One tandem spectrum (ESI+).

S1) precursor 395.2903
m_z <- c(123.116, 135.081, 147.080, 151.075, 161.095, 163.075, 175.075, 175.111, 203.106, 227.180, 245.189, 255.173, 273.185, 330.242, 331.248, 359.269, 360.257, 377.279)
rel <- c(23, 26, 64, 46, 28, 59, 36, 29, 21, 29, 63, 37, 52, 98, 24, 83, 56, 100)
assignment <- c("C9H15+", "C9H11O+", "C10H11O+", "C9H11O2+", "C11H13O+", "C10H11O2+", "C11H11O2+", "C12H15O+", "C13H15O2+", NA, "C17H25O+", NA, NA, "C21H32NO2+ (loss of CH7NO2)", NA, "C22H35N2O2+ (loss of 2 H2O)", "C22H34NO3+ (loss of H2O + NH3)", "C22H37N2O3+ (loss of H2O)")
C22H39N2O4+; most likely C22H38N2O4 as [M+H]+. No structure assigned. This scan alone may not settle the call. Confidence 0.75. It comes off at 315 s.

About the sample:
Source given for the study: food metagenome
MS platform: maXis
Study design: A survey of commercially available and homemade beverages (beer, wine, spirits, coffee, tea, milk, juices, soda, kombucha) profiled by untargeted LC-MS/MS for a global foodomics reference. Samples are different beverage types without designed replicates or interventions.
Extract: ethanol extraction
Method: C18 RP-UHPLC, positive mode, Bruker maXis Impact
Material: berliner weisse beer
Beverage category: wheat beer
Data set: GFOP beverage
